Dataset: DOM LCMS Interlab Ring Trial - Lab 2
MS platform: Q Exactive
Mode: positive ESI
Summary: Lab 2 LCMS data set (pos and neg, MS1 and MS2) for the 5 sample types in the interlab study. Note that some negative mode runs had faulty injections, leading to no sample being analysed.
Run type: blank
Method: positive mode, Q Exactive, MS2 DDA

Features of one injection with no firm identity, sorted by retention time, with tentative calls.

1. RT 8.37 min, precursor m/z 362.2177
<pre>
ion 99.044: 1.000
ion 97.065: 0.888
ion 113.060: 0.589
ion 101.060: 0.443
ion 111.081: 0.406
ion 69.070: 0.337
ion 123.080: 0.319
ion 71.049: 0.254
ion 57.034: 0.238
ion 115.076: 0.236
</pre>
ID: Ion C17H32NO7+, likely [M+NH4]+ of C17H28O7; structure open.

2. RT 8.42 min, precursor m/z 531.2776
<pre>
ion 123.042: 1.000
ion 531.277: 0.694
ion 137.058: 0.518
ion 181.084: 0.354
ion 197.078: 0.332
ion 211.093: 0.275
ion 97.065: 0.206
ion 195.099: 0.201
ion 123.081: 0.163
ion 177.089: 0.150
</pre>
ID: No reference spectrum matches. Ranked ion formulas (unconfirmed): C24H44NaO11+ 0.18. Fragments with one fitting formula: 97.065 C6H9O+.

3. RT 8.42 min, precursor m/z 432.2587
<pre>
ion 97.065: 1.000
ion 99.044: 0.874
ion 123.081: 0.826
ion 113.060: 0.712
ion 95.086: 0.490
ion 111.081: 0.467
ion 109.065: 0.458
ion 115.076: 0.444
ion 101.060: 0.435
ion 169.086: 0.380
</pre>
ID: Ion C21H38NO8+, likely [M+NH4]+ of C21H34O8; structure open.

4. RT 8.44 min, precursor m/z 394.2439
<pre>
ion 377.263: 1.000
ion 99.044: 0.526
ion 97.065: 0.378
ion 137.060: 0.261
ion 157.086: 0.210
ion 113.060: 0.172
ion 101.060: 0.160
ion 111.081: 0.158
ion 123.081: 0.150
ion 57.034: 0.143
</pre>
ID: Ion formula probably C18H36NO8+. This ion alone may not settle the call.

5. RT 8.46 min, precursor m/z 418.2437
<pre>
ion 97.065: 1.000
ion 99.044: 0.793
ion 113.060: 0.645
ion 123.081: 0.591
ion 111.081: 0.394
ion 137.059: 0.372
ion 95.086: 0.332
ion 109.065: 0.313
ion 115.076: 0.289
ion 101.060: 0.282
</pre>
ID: Ion formula probably C20H36NO8+.

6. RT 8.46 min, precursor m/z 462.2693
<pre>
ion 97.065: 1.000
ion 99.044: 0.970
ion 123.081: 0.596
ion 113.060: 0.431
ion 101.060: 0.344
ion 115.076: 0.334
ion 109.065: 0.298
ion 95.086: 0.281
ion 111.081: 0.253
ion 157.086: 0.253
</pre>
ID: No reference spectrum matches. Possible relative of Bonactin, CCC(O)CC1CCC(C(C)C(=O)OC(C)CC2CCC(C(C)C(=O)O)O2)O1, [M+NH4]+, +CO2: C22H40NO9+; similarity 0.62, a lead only. Ranked ion formulas (unconfirmed): C22H40NO9+ 0.42. Fragments with one fitting formula: 113.060 C6H9O2+, 99.044 C5H7O2+, 97.065 C6H9O+.

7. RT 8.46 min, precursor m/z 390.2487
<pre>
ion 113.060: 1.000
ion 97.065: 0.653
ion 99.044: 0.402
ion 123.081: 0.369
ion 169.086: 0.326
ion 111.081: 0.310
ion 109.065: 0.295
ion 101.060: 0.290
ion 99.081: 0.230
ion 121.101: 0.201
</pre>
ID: Ion C19H36NO7+, likely [M+NH4]+ of C19H32O7; structure open.

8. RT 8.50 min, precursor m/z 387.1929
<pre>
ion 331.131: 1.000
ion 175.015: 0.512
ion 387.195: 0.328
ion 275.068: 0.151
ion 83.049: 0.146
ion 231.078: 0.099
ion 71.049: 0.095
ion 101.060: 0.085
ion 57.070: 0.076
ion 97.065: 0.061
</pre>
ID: Ion formula probably C21H27N2O5+.

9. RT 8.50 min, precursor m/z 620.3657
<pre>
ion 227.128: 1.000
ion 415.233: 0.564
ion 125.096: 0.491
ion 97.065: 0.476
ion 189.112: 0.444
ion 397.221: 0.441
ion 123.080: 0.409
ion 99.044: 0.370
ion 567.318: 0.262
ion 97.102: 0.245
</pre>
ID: Ion formula probably C30H54NO12+.

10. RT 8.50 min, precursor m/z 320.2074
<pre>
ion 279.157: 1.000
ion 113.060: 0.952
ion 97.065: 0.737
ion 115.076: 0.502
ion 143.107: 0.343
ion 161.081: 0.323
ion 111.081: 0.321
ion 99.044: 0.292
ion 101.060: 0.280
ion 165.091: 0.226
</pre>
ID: Ion C15H30NO6+, likely [M+NH4]+ of C15H26O6; structure open. This scan alone may not settle the call.

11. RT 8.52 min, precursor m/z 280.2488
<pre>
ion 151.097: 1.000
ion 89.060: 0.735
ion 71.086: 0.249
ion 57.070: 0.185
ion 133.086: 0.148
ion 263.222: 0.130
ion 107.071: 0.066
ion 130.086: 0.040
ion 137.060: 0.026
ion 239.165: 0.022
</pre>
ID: Tentatively 2-[2-(2-octoxyethoxy)ethoxy]ethanol, CCCCCCCCOCCOCCOCCO (C14H30O4, [M+NH4]+). Class: Organooxygen compounds.
Possible structures for C14H30O4 [M+NH4]+ (probability): 2-[2-(2-octoxyethoxy)ethoxy]ethanol, CCCCCCCCOCCOCCOCCO 0.58 | 2-[2-[2-(2-ethylhexoxy)ethoxy]ethoxy]ethanol, CCCCC(CC)COCCOCCOCCO 0.03 | none of these 0.39

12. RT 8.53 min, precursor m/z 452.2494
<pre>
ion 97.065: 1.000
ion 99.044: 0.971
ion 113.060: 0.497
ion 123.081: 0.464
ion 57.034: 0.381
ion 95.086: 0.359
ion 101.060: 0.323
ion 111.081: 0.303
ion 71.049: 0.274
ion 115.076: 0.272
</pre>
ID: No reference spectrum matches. Ranked ion formulas (unconfirmed): C20H38NO10+ 0.86. If right, neutral C20H34O10, [M+NH4]+. Fragments with one fitting formula: 113.060 C6H9O2+, 99.044 C5H7O2+, 97.065 C6H9O+.

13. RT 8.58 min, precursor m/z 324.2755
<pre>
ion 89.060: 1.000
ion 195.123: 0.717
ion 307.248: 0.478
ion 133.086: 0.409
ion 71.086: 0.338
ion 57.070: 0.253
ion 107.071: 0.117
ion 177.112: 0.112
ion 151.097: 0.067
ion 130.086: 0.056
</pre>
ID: Tentatively CCCCCCCCOCCOCCOCCOCCO (C16H34O5, [M+NH4]+). Class: Organooxygen compounds.
Possible structures for C16H34O5 [M+NH4]+ (probability): CCCCCCCCOCCOCCOCCOCCO 0.63 | none of these 0.37

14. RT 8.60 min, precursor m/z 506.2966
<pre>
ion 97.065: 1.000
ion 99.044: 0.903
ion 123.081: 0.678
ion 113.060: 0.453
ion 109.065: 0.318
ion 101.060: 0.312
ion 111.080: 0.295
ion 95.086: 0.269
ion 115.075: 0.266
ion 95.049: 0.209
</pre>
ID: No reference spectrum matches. Ranked ion formulas (unconfirmed): C24H44NO10+ 0.83. If right, neutral C24H40O10, [M+NH4]+. Fragments with one fitting formula: 113.060 C6H9O2+, 99.044 C5H7O2+, 97.065 C6H9O+.

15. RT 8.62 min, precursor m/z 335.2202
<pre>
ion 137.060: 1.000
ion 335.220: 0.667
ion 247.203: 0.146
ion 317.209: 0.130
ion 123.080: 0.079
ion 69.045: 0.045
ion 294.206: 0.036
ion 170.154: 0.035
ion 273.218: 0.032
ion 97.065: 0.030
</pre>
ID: Ion formula probably C18H32NaO4+.

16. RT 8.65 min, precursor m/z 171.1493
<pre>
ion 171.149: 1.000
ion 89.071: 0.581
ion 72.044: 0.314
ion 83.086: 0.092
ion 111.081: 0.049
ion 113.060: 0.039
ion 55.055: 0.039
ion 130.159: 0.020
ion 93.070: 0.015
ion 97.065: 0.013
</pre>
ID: Ion C9H19N2O+, likely [M+H]+ of C9H18N2O; structure open.
Possible structures for C9H18N2O [M+H]+ (probability): 3-Cyclohexyl-1,1-dimethylurea, CN(C)C(=O)NC1CCCCC1 0.28 | none of these 0.72

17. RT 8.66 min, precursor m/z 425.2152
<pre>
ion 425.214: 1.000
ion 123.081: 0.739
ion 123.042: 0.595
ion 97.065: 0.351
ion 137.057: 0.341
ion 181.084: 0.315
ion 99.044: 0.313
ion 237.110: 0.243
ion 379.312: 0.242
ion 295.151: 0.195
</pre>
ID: Ion formula probably C20H34NaO8+.

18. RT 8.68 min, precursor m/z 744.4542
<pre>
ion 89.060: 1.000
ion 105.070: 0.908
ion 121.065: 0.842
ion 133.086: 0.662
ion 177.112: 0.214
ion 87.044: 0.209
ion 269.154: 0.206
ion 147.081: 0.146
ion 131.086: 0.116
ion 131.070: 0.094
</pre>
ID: Ion C38H66NO13+, likely [M+NH4]+ of C38H62O13; structure open.

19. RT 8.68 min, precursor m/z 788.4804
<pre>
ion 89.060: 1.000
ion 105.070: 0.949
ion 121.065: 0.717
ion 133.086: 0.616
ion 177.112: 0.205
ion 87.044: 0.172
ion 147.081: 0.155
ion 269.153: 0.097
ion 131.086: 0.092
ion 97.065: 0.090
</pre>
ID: Ion C40H70NO14+, likely [M+NH4]+ of C40H66O14; structure open.

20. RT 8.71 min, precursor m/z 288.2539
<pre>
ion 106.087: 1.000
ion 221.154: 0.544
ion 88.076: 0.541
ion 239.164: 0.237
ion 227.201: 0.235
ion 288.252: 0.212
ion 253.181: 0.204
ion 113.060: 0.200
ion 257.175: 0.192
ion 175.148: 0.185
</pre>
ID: Ion formula probably C16H34NO3+. This spectrum alone may not be enough to confirm it.

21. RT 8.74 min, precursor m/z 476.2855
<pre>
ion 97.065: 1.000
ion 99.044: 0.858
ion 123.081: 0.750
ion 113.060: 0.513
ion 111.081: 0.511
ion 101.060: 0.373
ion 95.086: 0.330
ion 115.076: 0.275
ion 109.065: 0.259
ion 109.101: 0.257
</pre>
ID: Ion formula probably C23H42NO9+.

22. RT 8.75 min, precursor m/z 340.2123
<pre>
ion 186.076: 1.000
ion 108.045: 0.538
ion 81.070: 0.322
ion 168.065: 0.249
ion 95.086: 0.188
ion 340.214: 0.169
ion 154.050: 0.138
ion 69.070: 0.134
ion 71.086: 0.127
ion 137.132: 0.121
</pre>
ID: Ion C18H30NO5+, likely [M+H]+ of C18H29NO5; structure open.

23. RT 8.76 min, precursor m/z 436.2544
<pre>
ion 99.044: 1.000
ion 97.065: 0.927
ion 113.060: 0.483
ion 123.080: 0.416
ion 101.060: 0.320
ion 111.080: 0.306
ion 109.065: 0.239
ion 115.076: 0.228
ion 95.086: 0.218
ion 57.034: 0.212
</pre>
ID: Ion C20H38NO9+, likely [M+NH4]+ of C20H34O9; structure open.

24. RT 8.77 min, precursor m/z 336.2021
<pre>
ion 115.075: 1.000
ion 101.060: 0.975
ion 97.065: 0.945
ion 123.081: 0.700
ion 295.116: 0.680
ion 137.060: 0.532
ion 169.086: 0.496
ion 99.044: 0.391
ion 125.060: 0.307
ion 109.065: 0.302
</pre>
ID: Ion C15H30NO7+, likely [M+NH4]+ of C15H26O7; structure open.

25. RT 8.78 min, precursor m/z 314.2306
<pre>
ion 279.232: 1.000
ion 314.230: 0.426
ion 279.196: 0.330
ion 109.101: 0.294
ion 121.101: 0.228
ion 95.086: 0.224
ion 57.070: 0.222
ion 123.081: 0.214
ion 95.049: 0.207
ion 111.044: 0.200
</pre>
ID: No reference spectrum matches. No confident formula. Fragments with one fitting formula: 109.101 C8H13+, 95.086 C7H11+, 57.070 C4H9+.

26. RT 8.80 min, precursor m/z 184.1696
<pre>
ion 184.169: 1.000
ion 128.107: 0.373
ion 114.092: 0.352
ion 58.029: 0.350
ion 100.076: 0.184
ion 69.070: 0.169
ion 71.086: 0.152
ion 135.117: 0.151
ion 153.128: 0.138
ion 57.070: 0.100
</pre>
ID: Likely the lipid FA 10:1 amide of methylamine (C11H21NO, [M+H]+).

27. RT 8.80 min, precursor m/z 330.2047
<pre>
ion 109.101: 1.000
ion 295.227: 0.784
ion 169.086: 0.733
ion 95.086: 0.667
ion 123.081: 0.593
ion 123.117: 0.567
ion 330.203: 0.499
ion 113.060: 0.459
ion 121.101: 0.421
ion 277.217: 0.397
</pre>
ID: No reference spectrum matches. No confident formula. Fragments with one fitting formula: 123.117 C9H15+, 109.101 C8H13+, 95.086 C7H11+.

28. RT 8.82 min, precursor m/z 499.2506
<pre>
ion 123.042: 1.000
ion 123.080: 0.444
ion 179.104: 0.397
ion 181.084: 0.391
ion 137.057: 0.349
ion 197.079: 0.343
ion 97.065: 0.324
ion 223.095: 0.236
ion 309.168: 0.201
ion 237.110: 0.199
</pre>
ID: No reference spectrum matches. No confident formula. Fragments with one fitting formula: 97.065 C6H9O+.

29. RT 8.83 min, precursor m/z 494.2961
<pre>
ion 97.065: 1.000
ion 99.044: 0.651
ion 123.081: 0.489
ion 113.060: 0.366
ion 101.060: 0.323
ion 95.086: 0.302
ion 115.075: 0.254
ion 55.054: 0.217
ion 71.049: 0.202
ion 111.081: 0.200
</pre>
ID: Ion C23H44NO10+, likely [M+NH4]+ of C23H40O10; structure open.

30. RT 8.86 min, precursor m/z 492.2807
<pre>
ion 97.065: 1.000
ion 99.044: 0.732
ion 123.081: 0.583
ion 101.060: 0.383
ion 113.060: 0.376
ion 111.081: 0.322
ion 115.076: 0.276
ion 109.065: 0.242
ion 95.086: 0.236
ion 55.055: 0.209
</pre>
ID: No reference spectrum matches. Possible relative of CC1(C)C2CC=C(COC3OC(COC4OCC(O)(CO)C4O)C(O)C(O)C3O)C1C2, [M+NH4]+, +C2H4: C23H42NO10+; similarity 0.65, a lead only. Ranked ion formulas (unconfirmed): C23H42NO10+ 0.87; C27H42NO5S+ 0.12. If right, neutral C23H38O10, [M+NH4]+. Fragments with one fitting formula: 101.060 C5H9O2+, 99.044 C5H7O2+, 97.065 C6H9O+.

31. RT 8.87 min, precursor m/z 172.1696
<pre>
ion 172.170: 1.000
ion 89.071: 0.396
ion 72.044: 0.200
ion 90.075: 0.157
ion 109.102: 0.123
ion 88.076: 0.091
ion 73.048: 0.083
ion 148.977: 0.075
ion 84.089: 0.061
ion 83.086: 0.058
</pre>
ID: Ion formula probably C10H22NO+.

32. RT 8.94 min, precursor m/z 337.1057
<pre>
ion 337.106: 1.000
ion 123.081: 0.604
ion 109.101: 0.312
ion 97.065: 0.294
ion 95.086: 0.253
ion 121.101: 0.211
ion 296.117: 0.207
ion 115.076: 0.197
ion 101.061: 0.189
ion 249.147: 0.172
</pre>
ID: Ion formula probably C18H18NaO5+. This spectrum alone may not be enough to confirm it.

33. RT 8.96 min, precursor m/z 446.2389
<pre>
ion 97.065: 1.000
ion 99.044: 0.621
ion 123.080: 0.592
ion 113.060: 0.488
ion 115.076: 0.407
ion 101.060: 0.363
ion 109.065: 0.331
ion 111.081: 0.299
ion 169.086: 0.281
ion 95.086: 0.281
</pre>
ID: Ion C21H36NO9+, likely [M+NH4]+ of C21H32O9; structure open.

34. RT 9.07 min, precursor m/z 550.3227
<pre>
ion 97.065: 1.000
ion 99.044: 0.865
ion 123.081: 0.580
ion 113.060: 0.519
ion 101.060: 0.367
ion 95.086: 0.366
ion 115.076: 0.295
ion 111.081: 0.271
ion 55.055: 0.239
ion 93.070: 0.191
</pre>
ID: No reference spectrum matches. Ranked ion formulas (unconfirmed): C26H48NO11+ 0.85. If right, neutral C26H44O11, [M+NH4]+. Fragments with one fitting formula: 113.060 C6H9O2+, 99.044 C5H7O2+, 97.065 C6H9O+.
